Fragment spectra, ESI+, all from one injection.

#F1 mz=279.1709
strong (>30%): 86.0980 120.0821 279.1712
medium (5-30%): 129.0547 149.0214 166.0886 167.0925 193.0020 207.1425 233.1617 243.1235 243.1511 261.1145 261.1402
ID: Composition C15H23N2O3+; not identified further. This scan alone may not settle the call. tR 2.5 min.

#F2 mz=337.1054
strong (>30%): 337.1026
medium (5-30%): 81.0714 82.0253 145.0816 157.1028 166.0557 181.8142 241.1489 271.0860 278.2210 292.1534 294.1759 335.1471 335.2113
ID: Composition C18H18NaO5+; not identified further. Another ion of the same compound would help confirm this. tR 3.7 min.

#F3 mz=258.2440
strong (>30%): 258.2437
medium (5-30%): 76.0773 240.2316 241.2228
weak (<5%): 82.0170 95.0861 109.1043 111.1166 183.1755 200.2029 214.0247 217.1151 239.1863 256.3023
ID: Composition C15H32NO2+; not identified further. This scan alone may not settle the call. tR 5.5 min.

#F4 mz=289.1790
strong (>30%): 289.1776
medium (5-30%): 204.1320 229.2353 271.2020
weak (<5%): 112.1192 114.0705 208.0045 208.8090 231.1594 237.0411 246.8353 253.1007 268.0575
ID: Ion formula probably C16H26NaO3+. Another ion of the same compound would help confirm this. tR 5.5 min.

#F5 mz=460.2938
strong (>30%): 363.3081 [C20H43O5+ (H3NO3S lost)]
medium (5-30%): 123.0777 145.1047 [C8H17S+] 151.0809 195.1227 [C8H19O5+] 217.1204 [C14H17O2+] 364.3148 365.3056 380.3472 381.3253 405.1414 419.3026 444.2751 460.2989
ID: [M+NH4]+ of C20H42O8S; a weak lead is CCCCCCCCCCCCOCCOCCOCCOCCOS(=O)(=O)O or something close to it. Likely class: Organic sulfuric acids and derivatives. This scan alone may not settle the call. Confidence 0.59. tR 6.0 min.
Ranked candidates for C20H42O8S [M+NH4]+: 0.59 CCCCCCCCCCCCOCCOCCOCCOCCOS(=O)(=O)O | 0.41 none of these

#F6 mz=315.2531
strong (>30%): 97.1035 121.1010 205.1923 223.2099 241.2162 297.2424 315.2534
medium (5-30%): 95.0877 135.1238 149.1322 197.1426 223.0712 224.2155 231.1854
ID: Ion formula probably C18H35O4+. Some main peaks are unassigned, so the spectrum may be mixed. tR 6.4 min.

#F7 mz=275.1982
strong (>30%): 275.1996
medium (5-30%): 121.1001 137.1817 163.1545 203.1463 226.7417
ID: Composition C16H28NaO2+; not identified further. Another ion of the same compound would help confirm this. tR 6.8 min.

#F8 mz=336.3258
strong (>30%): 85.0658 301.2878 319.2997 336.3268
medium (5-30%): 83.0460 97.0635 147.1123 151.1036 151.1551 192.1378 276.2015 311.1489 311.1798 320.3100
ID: Ion formula probably C22H42NO+. tR 6.8 min.

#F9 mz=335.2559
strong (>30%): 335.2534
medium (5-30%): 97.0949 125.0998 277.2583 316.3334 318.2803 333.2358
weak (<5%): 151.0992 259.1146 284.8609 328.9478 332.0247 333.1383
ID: Ion formula probably C19H36NaO3+. Another ion of the same compound would help confirm this. tR 7.2 min.

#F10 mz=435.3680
strong (>30%): 239.1474 [C10H23O6+ (C14H28 lost)] 435.3708 [precursor]
medium (5-30%): 89.0604 133.0872 177.1129 285.2835
weak (<5%): 98.1056 99.0807 [C6H11O+] 111.1149 117.0934 197.2270 [C14H29+] 221.1440 329.3007 347.3210
ID: C24H51O6+; most likely C24H50O6 as [M+H]+. No structure assigned. This scan alone may not settle the call. Confidence 0.79. tR 7.4 min.
Ranked candidates for C24H50O6 [M+H]+: 0.34 CCCCCCCCCCCCCCOCCOCCOCCOCCOCCO | 0.16 CCCCCCCCOCCOCCOCCOCCOCCOCCCCCC | 0.06 CCCCCCCOCCOCCOCCOCCOCCOCCCCCCC | 0.03 CCCCCCCCCCOCCOCCOCCOCCOCCOCCCC | 0.41 none of these

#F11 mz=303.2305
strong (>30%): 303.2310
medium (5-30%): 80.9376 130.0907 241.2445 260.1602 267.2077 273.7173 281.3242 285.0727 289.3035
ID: Composition C18H32NaO2+; not identified further. Another ion of the same compound would help confirm this. tR 7.5 min.

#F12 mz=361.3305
strong (>30%): 151.0972 [C6H15O4+] 361.3292 [precursor]
medium (5-30%): 89.0601 99.1151 107.0679 111.1160 [C8H15+] 127.1475 [C9H19+] 133.0888 134.0903 152.0963 163.0783 185.0814 267.0733 341.2970
ID: C21H45O4+; most likely C21H44O4 as [M+H]+. No structure assigned. This scan alone may not settle the call. Confidence 0.85. tR 7.8 min.
Ranked candidates for C21H44O4 [M+H]+: 0.35 2-[2-(2-pentadecoxyethoxy)ethoxy]ethanol, CCCCCCCCCCCCCCCOCCOCCOCCO | 0.04 2-[2-[2-(2-methyltetradecan-3-yloxy)ethoxy]ethoxy]ethanol, CCCCCCCCCCCC(OCCOCCOCCO)C(C)C | 0.61 none of these

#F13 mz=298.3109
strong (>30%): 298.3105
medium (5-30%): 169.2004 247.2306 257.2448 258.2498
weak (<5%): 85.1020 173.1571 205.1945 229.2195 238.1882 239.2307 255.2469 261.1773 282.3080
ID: Composition C19H40NO+; not identified further. This scan alone may not settle the call. tR 8.3 min.

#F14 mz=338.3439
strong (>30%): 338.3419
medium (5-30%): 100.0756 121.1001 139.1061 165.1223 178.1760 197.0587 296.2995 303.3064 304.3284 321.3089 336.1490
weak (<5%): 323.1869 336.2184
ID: Ion formula probably C22H44NO+. This scan alone may not settle the call. tR 8.8 min.

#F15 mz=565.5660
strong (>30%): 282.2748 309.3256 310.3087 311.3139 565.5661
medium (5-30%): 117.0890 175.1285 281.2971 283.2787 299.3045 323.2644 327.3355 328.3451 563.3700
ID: Ion formula probably C36H73N2O2+. tR 9.8 min.

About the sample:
Organism: Homo sapiens
Instrument: maXis
Study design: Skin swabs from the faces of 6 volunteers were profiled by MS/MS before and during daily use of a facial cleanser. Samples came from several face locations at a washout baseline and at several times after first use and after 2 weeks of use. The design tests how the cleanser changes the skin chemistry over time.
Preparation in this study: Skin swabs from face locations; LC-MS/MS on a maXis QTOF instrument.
Time: day 14, 0 hours after use
Material: facial skin swab
Treatment: Colgate facial cleanser
Title: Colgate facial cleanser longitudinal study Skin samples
Tags: Facial cleanser, skin, temporal
